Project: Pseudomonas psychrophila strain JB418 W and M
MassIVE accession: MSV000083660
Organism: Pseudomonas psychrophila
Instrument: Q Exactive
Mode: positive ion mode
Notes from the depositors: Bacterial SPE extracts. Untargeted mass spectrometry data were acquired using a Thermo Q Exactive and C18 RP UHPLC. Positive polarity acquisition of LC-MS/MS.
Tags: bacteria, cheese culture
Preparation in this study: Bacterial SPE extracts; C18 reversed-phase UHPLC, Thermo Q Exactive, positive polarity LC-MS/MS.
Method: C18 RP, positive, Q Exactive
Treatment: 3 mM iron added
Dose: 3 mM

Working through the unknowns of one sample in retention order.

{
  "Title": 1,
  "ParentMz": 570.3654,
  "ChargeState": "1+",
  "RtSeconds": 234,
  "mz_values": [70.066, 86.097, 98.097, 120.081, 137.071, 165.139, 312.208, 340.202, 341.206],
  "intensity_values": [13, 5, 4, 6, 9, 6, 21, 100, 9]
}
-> Tentative composition C31H48N5O5+. Another ion of the same compound would help confirm this. Estimated probability 0.65.
Peak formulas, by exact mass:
- 70.066: C4H8N+
- 86.097: C5H12N+
- 120.081: C8H10N+
- 137.071: C7H9N2O+
- 165.139: C10H17N2+
- 312.208: C19H26N3O+
- 340.202: C20H26N3O2+

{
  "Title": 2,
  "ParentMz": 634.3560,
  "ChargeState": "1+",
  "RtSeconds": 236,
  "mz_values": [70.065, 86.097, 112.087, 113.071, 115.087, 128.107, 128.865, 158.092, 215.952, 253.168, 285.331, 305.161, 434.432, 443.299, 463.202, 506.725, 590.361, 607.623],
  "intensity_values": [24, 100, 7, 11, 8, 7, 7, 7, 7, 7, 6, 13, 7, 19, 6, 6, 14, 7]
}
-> Likely formula C30H47N7O8 ([M+H]+, ion C30H48N7O8+). Estimated probability 0.80.
Peak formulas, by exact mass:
- 70.065: C4H8N+
- 86.097: C5H12N+
- 112.087: C5H10N3+
- 113.071: C5H9N2O+
- 115.087: C5H11N2O+
- 128.107: C7H14NO+
- 158.092: C6H12N3O2+
- 305.161: C15H21N4O3+
- 443.299: C20H39N6O5+ (loss of C10H9NO3)

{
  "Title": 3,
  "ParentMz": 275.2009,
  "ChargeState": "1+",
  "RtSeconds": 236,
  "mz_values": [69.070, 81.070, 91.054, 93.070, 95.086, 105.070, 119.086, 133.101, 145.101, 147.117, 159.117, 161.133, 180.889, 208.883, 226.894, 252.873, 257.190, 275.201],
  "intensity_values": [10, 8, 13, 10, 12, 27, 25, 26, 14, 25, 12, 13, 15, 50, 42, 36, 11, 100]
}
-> Ion formula C18H27O2+; adduct and structure open. Estimated probability 1.00.
Peak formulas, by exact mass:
- 69.070: C5H9+
- 81.070: C6H9+ (loss of C12H18O2)
- 91.054: C7H7+ (loss of C11H20O2)
- 93.070: C7H9+ (loss of C11H18O2)
- 95.086: C7H11+ (loss of C11H16O2)
- 105.070: C8H9+ (loss of C10H18O2)
- 119.086: C9H11+ (loss of C9H16O2)
- 133.101: C10H13+ (loss of C8H14O2)
- 145.101: C11H13+ (loss of C7H14O2)
- 147.117: C11H15+ (loss of C7H12O2)
- 159.117: C12H15+ (loss of C6H12O2)
- 161.133: C12H17+ (loss of C6H10O2)
- 257.190: C18H25O+ (loss of H2O)
- 275.201: precursor

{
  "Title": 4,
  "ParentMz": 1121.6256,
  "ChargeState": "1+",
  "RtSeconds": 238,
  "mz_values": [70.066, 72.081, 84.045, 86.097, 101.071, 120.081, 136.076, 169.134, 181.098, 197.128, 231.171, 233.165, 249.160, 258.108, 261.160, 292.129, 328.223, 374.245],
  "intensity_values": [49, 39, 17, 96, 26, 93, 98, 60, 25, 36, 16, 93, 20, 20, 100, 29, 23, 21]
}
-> Likely formula C56H84N10O14 ([M+H]+, ion C56H85N10O14+). Estimated probability 0.81.
Peak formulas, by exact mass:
- 70.066: C4H8N+
- 72.081: C4H10N+
- 84.045: C4H6NO+
- 86.097: C5H12N+
- 101.071: C4H9N2O+
- 120.081: C8H10N+
- 136.076: C8H10NO+
- 169.134: C9H17N2O+
- 181.098: C9H13N2O2+
- 197.128: C10H17N2O2+
- 231.171: C11H23N2O3+
- 233.165: C14H21N2O+
- 249.160: C14H21N2O2+
- 258.108: C10H16N3O5+
- 261.160: C15H21N2O2+
- 292.129: C14H18N3O4+
- 328.223: C16H30N3O4+
- 374.245: C21H32N3O3+

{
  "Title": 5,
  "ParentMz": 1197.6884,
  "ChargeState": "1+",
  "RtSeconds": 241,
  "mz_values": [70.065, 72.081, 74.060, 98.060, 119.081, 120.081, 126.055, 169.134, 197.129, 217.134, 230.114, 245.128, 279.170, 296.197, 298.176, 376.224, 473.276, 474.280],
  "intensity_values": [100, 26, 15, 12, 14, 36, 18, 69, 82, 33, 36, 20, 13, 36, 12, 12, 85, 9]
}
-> Low-mass fragments fit 169.134 C9H17N2O+, 126.055 C6H8NO2+, 120.081 C8H10N+, 119.081 C4H11N2O2+, 98.060 C5H8NO+, 74.060 C3H8NO+, 72.081 C4H10N+, 70.065 C4H8N+. Commonly read as 120.081 (phenylalanine immonium), 70.065 (proline immonium), though other structures fit. No formula scored well. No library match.

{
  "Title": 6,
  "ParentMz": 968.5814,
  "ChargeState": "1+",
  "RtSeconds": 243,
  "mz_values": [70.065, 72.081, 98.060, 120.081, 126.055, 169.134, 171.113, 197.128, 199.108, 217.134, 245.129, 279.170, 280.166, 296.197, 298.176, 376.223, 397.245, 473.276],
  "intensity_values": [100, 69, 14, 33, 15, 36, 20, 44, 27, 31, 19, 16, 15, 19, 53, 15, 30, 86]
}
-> Tentatively CC(C)CC(NC(=O)C(Cc1ccccc1)NC(=O)C1CCCN1C(=O)C1CCCN1C(=O)C(NC(=O)C(NC(=O)C(NC(=O)C1CCCN1C(=O)C(N)C(C)O)C(C)C)C(C)C)C(C)C)C(=O)O or a related isomer (C49H77N9O11, [M+H]+). Estimated probability 0.51.
Ranked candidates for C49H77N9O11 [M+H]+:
- CC(C)CC(NC(=O)C(Cc1ccccc1)NC(=O)C1CCCN1C(=O)C1CCCN1C(=O)C(NC(=O)C(NC(=O)C(NC(=O)C1CCCN1C(=O)C(N)C(C)O)C(C)C)C(C)C)C(C)C)C(=O)O 29%
- none of these 71%
Peak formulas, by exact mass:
- 70.065: C4H8N+
- 72.081: C4H10N+
- 98.060: C5H8NO+
- 120.081: C8H10N+
- 126.055: C6H8NO2+
- 169.134: C9H17N2O+
- 171.113: C8H15N2O2+
- 197.128: C10H17N2O2+
- 199.108: C9H15N2O3+
- 217.134: C13H17N2O+
- 245.129: C14H17N2O2+
- 279.170: C15H23N2O3+
- 280.166: C14H22N3O3+
- 296.197: C15H26N3O3+
- 298.176: C14H24N3O4+
- 376.223: C20H30N3O4+

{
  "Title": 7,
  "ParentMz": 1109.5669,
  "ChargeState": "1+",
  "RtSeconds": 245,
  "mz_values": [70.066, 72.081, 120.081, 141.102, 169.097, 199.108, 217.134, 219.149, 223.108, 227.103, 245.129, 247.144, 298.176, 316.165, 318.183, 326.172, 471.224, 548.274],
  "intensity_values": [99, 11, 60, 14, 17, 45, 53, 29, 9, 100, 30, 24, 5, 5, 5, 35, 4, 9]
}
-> Tentatively CC(NC(=O)C(NC(=O)C(N)Cc1ccccc1)C(C)C)C(=O)N1CCCC1C(=O)NC(Cc1ccccc1)C(=O)N1CCCC1C(=O)NC(CCC(=O)O)C(=O)NC(C(=O)NC(Cc1ccccc1)C(=O)NCC(=O)O)C(C)C or a related isomer (C57H76N10O13, [M+H]+). Estimated probability 0.50.
Ranked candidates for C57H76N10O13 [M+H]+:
- CC(NC(=O)C(NC(=O)C(N)Cc1ccccc1)C(C)C)C(=O)N1CCCC1C(=O)NC(Cc1ccccc1)C(=O)N1CCCC1C(=O)NC(CCC(=O)O)C(=O)NC(C(=O)NC(Cc1ccccc1)C(=O)NCC(=O)O)C(C)C 22%
- none of these 78%
Peak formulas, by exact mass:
- 70.066: C4H8N+
- 72.081: C4H10N+
- 120.081: C8H10N+
- 141.102: C7H13N2O+
- 169.097: C8H13N2O2+
- 199.108: C9H15N2O3+
- 217.134: C13H17N2O+
- 219.149: C13H19N2O+
- 223.108: C11H15N2O3+
- 227.103: C10H15N2O4+
- 245.129: C14H17N2O2+
- 247.144: C14H19N2O2+
- 298.176: C14H24N3O4+
- 316.165: C17H22N3O3+

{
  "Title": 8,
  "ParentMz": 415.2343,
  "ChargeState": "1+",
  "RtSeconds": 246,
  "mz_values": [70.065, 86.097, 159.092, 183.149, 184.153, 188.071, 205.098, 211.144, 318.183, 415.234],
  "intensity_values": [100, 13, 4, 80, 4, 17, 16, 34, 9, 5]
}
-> Tentatively CCC(C)C(NC(=O)C1CCCN1)C(=O)NC(Cc1c[nH]c2ccccc12)C(=O)O or a related isomer (C22H30N4O4, [M+H]+). Estimated probability 0.53.
Ranked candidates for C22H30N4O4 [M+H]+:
- CC(C)CC(NC(=O)C1CCCN1)C(=O)NC(Cc1c[nH]c2ccccc12)C(=O)O 23%
- CCC(C)C(NC(=O)C1CCCN1)C(=O)NC(Cc1c[nH]c2ccccc12)C(=O)O 10%
- none of these 67%
Peak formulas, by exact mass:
- 70.065: C4H8N+
- 86.097: C5H12N+
- 183.149: C10H19N2O+
- 188.071: C11H10NO2+
- 205.098: C11H13N2O2+
- 211.144: C11H19N2O2+
- 415.234: precursor

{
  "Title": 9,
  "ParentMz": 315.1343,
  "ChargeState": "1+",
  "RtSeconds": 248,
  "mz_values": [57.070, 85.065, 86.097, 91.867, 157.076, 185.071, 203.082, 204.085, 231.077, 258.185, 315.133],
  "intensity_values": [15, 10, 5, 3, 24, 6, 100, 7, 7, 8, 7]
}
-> Tentative composition C17H19N2O4+. Estimated probability 0.90.
Peak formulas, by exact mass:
- 57.070: C4H9+
- 85.065: C5H9O+
- 86.097: C5H12N+
- 157.076: C10H9N2+ (loss of C7H10O4)
- 185.071: C11H9N2O+ (loss of C6H10O3)
- 203.082: C11H11N2O2+ (loss of C6H8O2)
- 231.077: C12H11N2O3+ (loss of C5H8O)
- 315.133: precursor

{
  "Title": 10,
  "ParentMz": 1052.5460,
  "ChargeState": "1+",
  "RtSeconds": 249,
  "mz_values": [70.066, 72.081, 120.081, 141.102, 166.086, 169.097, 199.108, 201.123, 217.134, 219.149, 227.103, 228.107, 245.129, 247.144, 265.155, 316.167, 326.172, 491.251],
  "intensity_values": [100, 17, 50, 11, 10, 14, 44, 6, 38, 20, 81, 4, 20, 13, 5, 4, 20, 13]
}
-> Tentatively CC(NC(=O)C(NC(=O)C(N)Cc1ccccc1)C(C)C)C(=O)N1CCCC1C(=O)NC(Cc1ccccc1)C(=O)N1CCCC1C(=O)NC(CCC(=O)O)C(=O)NC(C(=O)NC(Cc1ccccc1)C(=O)O)C(C)C or a related isomer (C55H73N9O12, [M+H]+). Class: Carboxylic acids and derivatives. Estimated probability 0.64.
Ranked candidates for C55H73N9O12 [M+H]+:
- CC(NC(=O)C(NC(=O)C(N)Cc1ccccc1)C(C)C)C(=O)N1CCCC1C(=O)NC(Cc1ccccc1)C(=O)N1CCCC1C(=O)NC(CCC(=O)O)C(=O)NC(C(=O)NC(Cc1ccccc1)C(=O)O)C(C)C 64%
- none of these 36%
Peak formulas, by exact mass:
- 70.066: C4H8N+
- 72.081: C4H10N+
- 120.081: C8H10N+
- 141.102: C7H13N2O+
- 166.086: C9H12NO2+
- 169.097: C8H13N2O2+
- 199.108: C9H15N2O3+
- 201.123: C9H17N2O3+
- 217.134: C13H17N2O+
- 219.149: C13H19N2O+
- 227.103: C10H15N2O4+
- 245.129: C14H17N2O2+
- 247.144: C14H19N2O2+
- 265.155: C14H21N2O3+
- 316.167: C17H22N3O3+
- 326.172: C15H24N3O5+

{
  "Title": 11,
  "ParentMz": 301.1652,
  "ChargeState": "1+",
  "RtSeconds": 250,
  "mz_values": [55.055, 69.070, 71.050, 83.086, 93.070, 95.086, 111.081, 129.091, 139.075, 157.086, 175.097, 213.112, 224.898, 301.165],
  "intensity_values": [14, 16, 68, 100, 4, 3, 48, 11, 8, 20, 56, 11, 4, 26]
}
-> Tentative composition C15H25O6+. Estimated probability 0.51.
Peak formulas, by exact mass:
- 55.055: C4H7+
- 69.070: C5H9+
- 71.050: C4H7O+
- 83.086: C6H11+
- 111.081: C7H11O+ (loss of C8H14O5)
- 129.091: C7H13O2+ (loss of C8H12O4)
- 139.075: C8H11O2+ (loss of C7H14O4)
- 157.086: C8H13O3+ (loss of C7H12O3)
- 175.097: C8H15O4+ (loss of C7H10O2)
- 213.112: C11H17O4+ (loss of C4H8O2)
- 301.165: precursor

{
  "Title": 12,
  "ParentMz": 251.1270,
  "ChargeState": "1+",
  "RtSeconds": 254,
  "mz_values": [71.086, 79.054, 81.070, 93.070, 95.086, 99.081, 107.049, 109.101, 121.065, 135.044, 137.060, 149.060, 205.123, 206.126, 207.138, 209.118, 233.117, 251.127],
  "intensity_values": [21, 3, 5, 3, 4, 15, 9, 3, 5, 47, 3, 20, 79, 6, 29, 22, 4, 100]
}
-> Likely formula C14H18O4 ([M+H]+, ion C14H19O4+). Estimated probability 0.86.
Peak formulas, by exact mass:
- 71.086: C5H11+ (loss of C9H8O4)
- 81.070: C6H9+ (loss of C8H10O4)
- 93.070: C7H9+ (loss of C7H10O4)
- 95.086: C7H11+ (loss of C7H8O4)
- 99.081: C6H11O+ (loss of C8H8O3)
- 107.049: C7H7O+ (loss of C7H12O3)
- 121.065: C8H9O+ (loss of C6H10O3)
- 135.044: C8H7O2+ (loss of C6H12O2)
- 149.060: C9H9O2+ (loss of C5H10O2)
- 205.123: C13H17O2+ (loss of CH2O2)
- 207.138: C13H19O2+ (loss of CO2)
- 209.118: C12H17O3+ (loss of C2H2O)
- 233.117: C14H17O3+ (loss of H2O)
- 251.127: precursor

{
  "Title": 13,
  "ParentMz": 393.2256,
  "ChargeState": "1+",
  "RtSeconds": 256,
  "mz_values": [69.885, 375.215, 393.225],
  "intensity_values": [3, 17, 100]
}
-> Likely formula C20H34O6 ([M+Na]+, ion C20H34NaO6+). This scan alone may not settle the call. Estimated probability 0.87.
Ranked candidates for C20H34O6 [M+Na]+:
- 6-keto-PGF1a, CCCCCC(O)C=CC1C(O)CC(O)C1CC(=O)CCCCC(=O)O 31%
- grayanotoxin III, CC1(O)CC23CC(O)C4(O)C(CC(O)C4(C)C)C(C)(O)C2CCC1C3O 3%
- none of these 66%
Peak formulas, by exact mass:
- 375.215: C20H32NaO5+ (loss of H2O)
- 393.225: precursor

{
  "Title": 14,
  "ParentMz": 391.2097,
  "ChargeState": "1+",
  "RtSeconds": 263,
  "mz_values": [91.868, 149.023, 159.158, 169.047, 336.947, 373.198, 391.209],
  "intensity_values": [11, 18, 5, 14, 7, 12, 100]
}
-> Likely formula C20H32O6 ([M+Na]+, ion C20H32NaO6+).

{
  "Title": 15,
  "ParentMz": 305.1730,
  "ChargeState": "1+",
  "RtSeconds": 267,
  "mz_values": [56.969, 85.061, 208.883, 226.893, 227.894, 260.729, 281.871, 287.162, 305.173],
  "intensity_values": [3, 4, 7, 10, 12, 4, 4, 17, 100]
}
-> Ion formula C16H26NaO4+; adduct and structure open. Another ion of the same compound would help confirm this.

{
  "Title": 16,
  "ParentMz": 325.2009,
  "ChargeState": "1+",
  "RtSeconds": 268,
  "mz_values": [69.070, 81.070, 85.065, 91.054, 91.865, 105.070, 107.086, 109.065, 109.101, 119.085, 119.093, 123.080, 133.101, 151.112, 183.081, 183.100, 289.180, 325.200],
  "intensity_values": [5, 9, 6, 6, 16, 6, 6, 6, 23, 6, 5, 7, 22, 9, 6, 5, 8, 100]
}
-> Tentative composition C18H29O5+. The call may need more than this one scan. Estimated probability 0.61.
Peak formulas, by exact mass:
- 69.070: C5H9+
- 81.070: C6H9+
- 85.065: C5H9O+
- 91.054: C7H7+
- 105.070: C8H9+
- 107.086: C8H11+
- 109.065: C7H9O+
- 109.101: C8H13+
- 119.085: C9H11+
- 123.080: C8H11O+
- 133.101: C10H13+ (loss of C8H16O5)
- 151.112: C10H15O+ (loss of C8H14O4)
- 289.180: C18H25O3+ (loss of 2 H2O)
- 325.200: precursor

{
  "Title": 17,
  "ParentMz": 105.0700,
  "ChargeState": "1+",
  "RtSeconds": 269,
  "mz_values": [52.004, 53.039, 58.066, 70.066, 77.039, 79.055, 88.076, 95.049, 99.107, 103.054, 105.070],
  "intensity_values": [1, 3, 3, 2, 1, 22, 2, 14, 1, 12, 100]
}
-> Ion formula C8H9+; adduct and structure open.

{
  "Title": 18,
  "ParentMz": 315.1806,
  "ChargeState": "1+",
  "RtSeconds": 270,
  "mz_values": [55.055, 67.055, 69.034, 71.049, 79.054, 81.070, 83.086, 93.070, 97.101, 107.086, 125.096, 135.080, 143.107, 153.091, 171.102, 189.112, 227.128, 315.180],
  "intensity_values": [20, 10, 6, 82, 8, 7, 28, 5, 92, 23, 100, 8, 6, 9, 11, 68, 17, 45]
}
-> Tentative composition C16H27O6+. Estimated probability 0.68.
Peak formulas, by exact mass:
- 55.055: C4H7+
- 67.055: C5H7+
- 69.034: C4H5O+
- 71.049: C4H7O+
- 79.054: C6H7+
- 81.070: C6H9+
- 83.086: C6H11+
- 93.070: C7H9+
- 97.101: C7H13+
- 107.086: C8H11+
- 125.096: C8H13O+ (loss of C8H14O5)
- 135.080: C9H11O+ (loss of C7H16O5)
- 143.107: C8H15O2+ (loss of C8H12O4)
- 153.091: C9H13O2+ (loss of C7H14O4)
- 171.102: C9H15O3+ (loss of C7H12O3)
- 189.112: C9H17O4+ (loss of C7H10O2)
- 227.128: C12H19O4+ (loss of C4H8O2)
- 315.180: precursor

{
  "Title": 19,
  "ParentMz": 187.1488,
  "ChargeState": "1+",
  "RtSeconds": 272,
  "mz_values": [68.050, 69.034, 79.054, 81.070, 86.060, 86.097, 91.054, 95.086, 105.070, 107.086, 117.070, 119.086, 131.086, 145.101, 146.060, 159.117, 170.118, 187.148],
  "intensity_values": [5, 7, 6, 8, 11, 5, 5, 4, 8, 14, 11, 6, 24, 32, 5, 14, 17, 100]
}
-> Losses from the precursor: C2H4 to 159.117, C3H6 to 145.101, C4H8 to 131.086, C5H8 to 119.086. Low-mass fragments fit 159.117 C12H15+, 145.101 C11H13+, 131.086 C10H11+, 119.086 C9H11+, 117.070 C9H9+, 107.086 C8H11+, 105.070 C8H9+, 95.086 C7H11+, 91.054 C7H7+, 81.070 C6H9+, 79.054 C6H7+. Commonly read as 91.054 (benzyl or tropylium), though other structures fit. No formula scored well. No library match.

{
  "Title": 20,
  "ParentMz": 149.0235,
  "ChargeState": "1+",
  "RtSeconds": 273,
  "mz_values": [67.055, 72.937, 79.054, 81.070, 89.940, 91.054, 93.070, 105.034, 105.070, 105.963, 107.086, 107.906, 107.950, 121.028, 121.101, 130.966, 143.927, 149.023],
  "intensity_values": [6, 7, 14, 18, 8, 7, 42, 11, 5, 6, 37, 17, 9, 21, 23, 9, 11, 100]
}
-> Tentative composition C8H5O3+. May be an in-source fragment.

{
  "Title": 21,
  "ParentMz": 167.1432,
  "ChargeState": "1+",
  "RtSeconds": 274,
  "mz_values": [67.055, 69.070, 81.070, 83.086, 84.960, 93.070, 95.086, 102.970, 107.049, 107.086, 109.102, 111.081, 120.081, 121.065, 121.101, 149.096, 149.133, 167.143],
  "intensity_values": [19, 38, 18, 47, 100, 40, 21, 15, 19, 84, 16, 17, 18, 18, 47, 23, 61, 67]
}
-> Losses from the precursor: H2O to 149.133, C2H6O to 121.101, C4H8 to 111.081. Low-mass fragments fit 149.133 C11H17+, 121.101 C9H13+, 111.081 C7H11O+, 109.102 C8H13+, 107.086 C8H11+, 95.086 C7H11+, 93.070 C7H9+, 83.086 C6H11+, 81.070 C6H9+, 69.070 C5H9+, 67.055 C5H7+. No formula scored well. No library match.

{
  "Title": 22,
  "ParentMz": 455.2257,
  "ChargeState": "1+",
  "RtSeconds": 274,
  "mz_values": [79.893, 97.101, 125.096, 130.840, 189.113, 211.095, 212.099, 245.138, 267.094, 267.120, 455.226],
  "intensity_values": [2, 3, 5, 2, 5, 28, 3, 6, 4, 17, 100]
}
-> Tentative composition C21H36NaO9+.
Peak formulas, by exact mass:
- 97.101: C7H13+
- 125.096: C8H13O+
- 189.113: C9H17O4+
- 211.095: C9H16NaO4+
- 245.138: C12H21O5+
- 267.120: C12H20NaO5+ (loss of C9H16O4)
- 455.226: precursor

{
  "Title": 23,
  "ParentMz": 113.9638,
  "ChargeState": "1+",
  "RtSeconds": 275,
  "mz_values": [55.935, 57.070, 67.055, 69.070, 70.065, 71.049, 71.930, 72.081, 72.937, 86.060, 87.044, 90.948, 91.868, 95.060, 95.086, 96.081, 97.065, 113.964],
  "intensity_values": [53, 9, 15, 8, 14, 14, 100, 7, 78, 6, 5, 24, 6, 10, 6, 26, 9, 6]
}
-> Probably not a sample metabolite as such: iron adduct ion, FeC2H4NO+. Estimated probability 0.95.

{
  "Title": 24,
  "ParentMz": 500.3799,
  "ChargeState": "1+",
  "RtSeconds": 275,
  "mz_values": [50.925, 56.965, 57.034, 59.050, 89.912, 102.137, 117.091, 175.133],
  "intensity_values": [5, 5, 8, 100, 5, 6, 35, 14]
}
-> [M+NH4]+ of C24H50O9, probably PPG (8), CC(O)COC(C)COC(C)COC(C)COC(C)COC(C)COC(C)COC(C)CO. Class: Organooxygen compounds. Estimated probability 0.71.
Ranked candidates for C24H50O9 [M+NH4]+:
- PPG (8), CC(O)COC(C)COC(C)COC(C)COC(C)COC(C)COC(C)COC(C)CO 71%
- CC(O)COC(C)COC(C)COC(C)COCC(C)OCC(C)OCC(C)OCC(C)O 6%
- none of these 23%
Peak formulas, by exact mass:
- 57.034: C3H5O+
- 59.050: C3H7O+
- 117.091: C6H13O2+
- 175.133: C9H19O3+

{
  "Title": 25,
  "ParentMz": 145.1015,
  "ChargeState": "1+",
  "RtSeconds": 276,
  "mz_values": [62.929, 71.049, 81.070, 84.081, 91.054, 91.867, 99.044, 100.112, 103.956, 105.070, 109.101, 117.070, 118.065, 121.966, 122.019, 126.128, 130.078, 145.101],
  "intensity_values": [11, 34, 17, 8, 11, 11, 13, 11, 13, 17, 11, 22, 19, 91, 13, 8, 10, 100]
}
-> Tentative composition C11H13+. May be an in-source fragment. Much of the strong signal is not assigned to this ion.
